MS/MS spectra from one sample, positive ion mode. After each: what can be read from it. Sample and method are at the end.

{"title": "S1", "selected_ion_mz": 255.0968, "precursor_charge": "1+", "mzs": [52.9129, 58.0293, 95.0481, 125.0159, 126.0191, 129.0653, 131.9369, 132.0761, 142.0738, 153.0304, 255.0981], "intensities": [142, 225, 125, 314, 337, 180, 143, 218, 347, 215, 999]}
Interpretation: Ion formula probably C13H17ClNO2+. What was isolated is the M+1 isotope of that ion. Eluted at 2.4 min. Collision energy 53.

{"title": "S2", "selected_ion_mz": 231.1334, "precursor_charge": "1+", "mzs": [56.0499, 65.0388, 66.0121, 84.0810, 91.9497, 114.0514, 126.0920], "intensities": [98, 45, 30, 999, 45, 37, 191], "assignment": ["C3H6N+ loss of C7H13NO4", "C5H5+ loss of C5H14N2O4", "", "C5H10N+ loss of C5H9NO4", "", "", "C7H12NO+ loss of C3H7NO3"]}
Interpretation: Likely N,N'-Diacetyl-lysine, CC(=O)NCCCCC(NC(C)=O)C(=O)O (C10H18N2O4, [M+H]+). Confidence 0.73. Eluted at 2.4 min. Collision energy 53.
Structure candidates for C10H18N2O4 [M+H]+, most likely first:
- N,N'-Diacetyl-lysine, CC(=O)NCCCCC(NC(C)=O)C(=O)O, p=73%
- other, p=27%

{"title": "S3", "selected_ion_mz": 123.0550, "mzs": [68.0496, 80.0497, 95.0608, 96.0454, 123.0557], "intensities": [170, 188, 146, 96, 999], "assignment": ["C4H6N+ loss of C2HNO", "C5H6N+ loss of HNCO", "C5H7N2+ loss of CO", "C5H6NO+ loss of HCN", "C6H7N2O+ precursor"]}
Interpretation: Likely formula C6H6N2O ([M+H]+, ion C6H7N2O+). Confidence 0.84. Eluted at 2.4 min. Collision energy 53.
Structure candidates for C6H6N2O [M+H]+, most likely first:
- Nicotinamide, NC(=O)c1cccnc1, p=34%
- Isonicotinamide, NC(=O)c1ccncc1, p=6%
- other, p=60%

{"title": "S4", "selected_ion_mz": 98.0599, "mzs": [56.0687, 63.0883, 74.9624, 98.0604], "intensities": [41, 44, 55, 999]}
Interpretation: Ion formula probably C5H8NO+. This scan alone may not settle the call. Eluted at 2.4 min. Collision energy 53.

{"title": "S5", "selected_ion_mz": 146.0809, "mzs": [62.9294, 64.9276, 82.0654, 84.0811, 91.9495, 123.9649, 128.0711, 146.0815], "intensities": [58, 112, 65, 999, 34, 39, 45, 390], "assignment": ["", "", "C5H8N+ loss of CH2O2 + H2O", "C5H10N+ loss of CH2O3", "", "", "C6H10NO2+ loss of H2O", "C6H12NO3+ precursor"]}
Interpretation: Likely formula C6H11NO3 ([M+H]+, ion C6H12NO3+). Confidence 0.82. Eluted at 2.4 min. Collision energy 53.

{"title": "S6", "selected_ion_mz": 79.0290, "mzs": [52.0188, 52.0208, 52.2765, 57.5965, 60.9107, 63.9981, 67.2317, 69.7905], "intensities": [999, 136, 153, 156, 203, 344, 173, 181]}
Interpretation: Likely formula C4H2N2 ([M+H]+, ion C4H3N2+). Some main peaks are unassigned, so the spectrum may be mixed. Eluted at 2.5 min. Collision energy 53.

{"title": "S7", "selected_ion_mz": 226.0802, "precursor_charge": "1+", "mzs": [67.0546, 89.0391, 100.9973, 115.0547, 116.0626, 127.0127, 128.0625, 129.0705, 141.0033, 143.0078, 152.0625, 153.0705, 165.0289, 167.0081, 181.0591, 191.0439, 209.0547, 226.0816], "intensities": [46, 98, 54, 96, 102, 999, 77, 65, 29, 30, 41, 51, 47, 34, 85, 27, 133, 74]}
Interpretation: The ion is C12H15ClNO+. What was isolated is the M+2 isotope of that ion. Eluted at 2.5 min. Collision energy 53.

{"title": "S8", "selected_ion_mz": 116.0704, "precursor_charge": "1+", "mzs": [55.0183, 59.9368, 65.8896, 70.0654, 71.0131, 88.0396, 98.0603, 116.0709], "intensities": [312, 43, 40, 999, 359, 188, 154, 638], "assignment": ["C3H3O+ loss of C2H7NO", "", "", "C4H8N+ pyrrolinium (proline/pyrrolidine immonium)", "C3H3O2+ loss of C2H7N", "C3H6NO2+ loss of C2H4", "C5H8NO+ loss of H2O", "C5H10NO2+ precursor"]}
Interpretation: Likely Proline, O=C(O)C1CCCN1 (C5H9NO2, [M+H]+). Likely class: Carboxylic acids and derivatives. This scan alone may not settle the call. Confidence 0.76. Eluted at 2.5 min. Collision energy 53.
Structure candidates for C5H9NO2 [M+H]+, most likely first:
- Proline, O=C(O)C1CCCN1, p=76%
- other, p=24%

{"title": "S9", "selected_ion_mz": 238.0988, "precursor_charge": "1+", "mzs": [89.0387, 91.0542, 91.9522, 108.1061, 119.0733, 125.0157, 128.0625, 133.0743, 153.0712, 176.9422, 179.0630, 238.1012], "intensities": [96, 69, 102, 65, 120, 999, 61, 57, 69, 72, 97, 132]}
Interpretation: Unknown. Eluted at 2.5 min. Collision energy 53.

{"title": "S10", "selected_ion_mz": 281.1489, "precursor_charge": "1+", "mzs": [82.0652, 84.0812, 86.0969, 94.0653, 148.1123, 157.8596, 185.7817], "intensities": [467, 980, 344, 522, 999, 446, 428], "assignment": ["C5H8N+ loss of C9H13NO4", "C5H10N+ loss of C9H11NO4", "C5H12N+ loss of C9H9NO4", "C6H8N+ loss of C8H13NO4", "C10H14N+ loss of C4H7NO4", "", ""]}
Interpretation: Ion formula probably C14H21N2O4+. The call may need more than this one scan. Confidence 0.78. Eluted at 2.5 min. Collision energy 53.

{"title": "S11", "selected_ion_mz": 84.0806, "mzs": [56.0499, 69.0571, 84.0810], "intensities": [599, 134, 999], "assignment": ["C3H6N+ loss of C2H4", "", "C5H10N+ precursor"]}
Interpretation: Likely formula C5H9N ([M+H]+, ion C5H10N+). Confidence 0.83. The spectrum may be mixed. Eluted at 2.5 min. Collision energy 53.

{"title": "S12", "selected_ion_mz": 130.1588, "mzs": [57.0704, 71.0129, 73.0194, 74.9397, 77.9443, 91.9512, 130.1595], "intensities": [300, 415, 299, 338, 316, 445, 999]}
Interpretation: Ion formula probably C8H20N+. Some main peaks are unassigned, so the spectrum may be mixed. The spectrum may be mixed. Eluted at 2.5 min. Collision energy 53.

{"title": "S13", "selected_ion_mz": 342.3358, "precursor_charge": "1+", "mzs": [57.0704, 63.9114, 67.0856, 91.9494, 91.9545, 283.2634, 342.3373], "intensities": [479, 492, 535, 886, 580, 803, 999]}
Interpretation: The ion is C21H44NO2+. This scan alone may not settle the call. Some main peaks are unassigned, so the spectrum may be mixed. Eluted at 2.5 min. Collision energy 53.

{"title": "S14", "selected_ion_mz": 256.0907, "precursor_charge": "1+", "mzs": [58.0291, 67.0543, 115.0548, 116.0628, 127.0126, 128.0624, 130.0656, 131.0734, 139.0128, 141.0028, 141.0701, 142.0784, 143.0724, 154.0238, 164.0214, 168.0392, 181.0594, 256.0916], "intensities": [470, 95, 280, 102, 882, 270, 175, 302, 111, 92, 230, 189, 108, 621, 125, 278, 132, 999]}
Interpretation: Ion formula probably C13H17ClNO2+. What was isolated is the M+2 isotope of that ion. Eluted at 2.6 min. Collision energy 53.

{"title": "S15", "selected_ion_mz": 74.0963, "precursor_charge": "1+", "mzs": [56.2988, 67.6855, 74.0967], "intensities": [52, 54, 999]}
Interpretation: The ion is C4H12N+. This scan alone may not settle the call. Eluted at 2.6 min. Collision energy 53.

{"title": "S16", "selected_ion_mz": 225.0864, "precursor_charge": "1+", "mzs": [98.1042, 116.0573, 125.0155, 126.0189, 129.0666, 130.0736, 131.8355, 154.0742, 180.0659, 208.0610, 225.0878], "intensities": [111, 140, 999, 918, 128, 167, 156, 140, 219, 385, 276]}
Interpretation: The ion is C12H15ClNO+. What was isolated is the M+1 isotope of that ion. Eluted at 2.6 min. Collision energy 53.

{"title": "S17", "selected_ion_mz": 307.0738, "precursor_charge": "1+", "mzs": [89.0389, 104.0498, 116.0501, 121.0111, 129.0966, 132.0449, 146.0605, 148.0219, 160.0219, 178.0327, 219.0598], "intensities": [174, 158, 461, 274, 130, 178, 266, 999, 211, 800, 367], "assignment": ["C7H5+", "C7H6N+", "C8H6N+ loss of C6H9NO4S", "C7H5S+ loss of C7H10N2O4", "", "C8H6NO+ loss of C6H9NO3S", "C9H8NO+ loss of C5H7NO3S", "C8H6NS+ loss of C6H9NO4", "C9H6NS+ loss of C5H9NO4", "C9H8NOS+ loss of C5H7NO3", "C11H11N2OS+ loss of C3H4O3"]}
Interpretation: Ion formula probably C14H15N2O4S+. This scan alone may not settle the call. Confidence 0.69. Eluted at 2.6 min. Collision energy 53.

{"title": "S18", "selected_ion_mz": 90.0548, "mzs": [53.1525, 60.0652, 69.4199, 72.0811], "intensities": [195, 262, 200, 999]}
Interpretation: Ion formula probably C3H8NO2+. This scan alone may not settle the call. Some main peaks are unassigned, so the spectrum may be mixed. Eluted at 2.6 min. Collision energy 53.

{"title": "S19", "selected_ion_mz": 81.0447, "mzs": [53.0392, 53.9979, 54.0344, 61.9263, 73.9292, 77.8823, 81.0450], "intensities": [56, 217, 999, 50, 53, 49, 376], "assignment": ["", "", "C3H4N+ loss of HCN", "", "", "", "C4H5N2+ precursor"]}
Interpretation: Likely formula C4H4N2 ([M+H]+, ion C4H5N2+). Confidence 0.88. Eluted at 2.6 min. Collision energy 53.
Structure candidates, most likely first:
- Pyrimidine, c1cncnc1 as [M+H]+, p=17%
- 1H-imidazol-5-ylmethanol, OCc1cnc[nH]1 as [M+H-H2O]+, p=7%
- Pyrazine, c1cnccn1 as [M+H]+, p=3%
- other, p=73%

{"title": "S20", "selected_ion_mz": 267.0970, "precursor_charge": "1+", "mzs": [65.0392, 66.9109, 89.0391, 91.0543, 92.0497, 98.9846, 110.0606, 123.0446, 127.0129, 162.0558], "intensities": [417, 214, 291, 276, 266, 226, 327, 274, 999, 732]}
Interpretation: Unknown. Eluted at 2.6 min. Collision energy 53.

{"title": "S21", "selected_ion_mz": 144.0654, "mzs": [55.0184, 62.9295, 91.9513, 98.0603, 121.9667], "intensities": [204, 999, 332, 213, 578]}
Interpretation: Ion formula probably C6H10NO3+. Some main peaks are unassigned, so the spectrum may be mixed. Eluted at 2.6 min. Collision energy 53.

{"title": "S22", "selected_ion_mz": 125.0151, "precursor_charge": "1+", "mzs": [89.0388, 107.7678, 125.0160], "intensities": [247, 216, 999], "assignment": ["C7H5+ loss of HCl", "", "C7H6Cl+ precursor"]}
Interpretation: Likely formula C7H5Cl ([M+H]+, ion C7H6Cl+). This scan alone may not settle the call. Confidence 0.75. Eluted at 2.6 min. Collision energy 53.

{"title": "S23", "selected_ion_mz": 168.0766, "precursor_charge": "1+", "mzs": [77.9371, 81.0451, 89.0389, 91.9512, 108.0561, 109.0402, 123.0566, 126.0667, 127.0131, 148.0615], "intensities": [84, 999, 181, 84, 158, 192, 76, 337, 487, 84], "assignment": ["", "C4H5N2+ loss of C3H5NO2", "", "", "C5H6N3+ loss of C2H4O2", "C5H5N2O+ loss of C2H5NO", "C6H7N2O+ loss of CH3NO", "C5H8N3O+ loss of C2H2O", "", ""]}
Interpretation: Ion formula probably C7H10N3O2+. Confidence 0.65. Eluted at 2.6 min. Collision energy 53.

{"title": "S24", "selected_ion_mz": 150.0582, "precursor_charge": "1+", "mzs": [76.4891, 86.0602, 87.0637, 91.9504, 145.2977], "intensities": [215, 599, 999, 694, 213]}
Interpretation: Ion formula probably C5H12NO2S+. Some main peaks are unassigned, so the spectrum may be mixed. Eluted at 2.6 min. Collision energy 53.

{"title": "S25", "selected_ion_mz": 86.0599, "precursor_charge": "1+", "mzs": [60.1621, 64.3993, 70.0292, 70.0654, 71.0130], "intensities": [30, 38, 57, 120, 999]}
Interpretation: Ion formula probably C4H8NO+. Some main peaks are unassigned, so the spectrum may be mixed. Eluted at 2.6 min. Collision energy 53.

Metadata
Organism or sample type: Rattus norvegicus
Instrument: Thermo Q Exactive Orbitrap
Preparation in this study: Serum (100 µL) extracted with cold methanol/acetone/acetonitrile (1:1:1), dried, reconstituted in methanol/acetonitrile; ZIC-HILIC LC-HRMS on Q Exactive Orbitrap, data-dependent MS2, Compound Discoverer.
Run details: time: 3 weeks treatment; material: serum; dose: 15 mg/kg/day; health: control (group housed); treatment: fluoxetine
Data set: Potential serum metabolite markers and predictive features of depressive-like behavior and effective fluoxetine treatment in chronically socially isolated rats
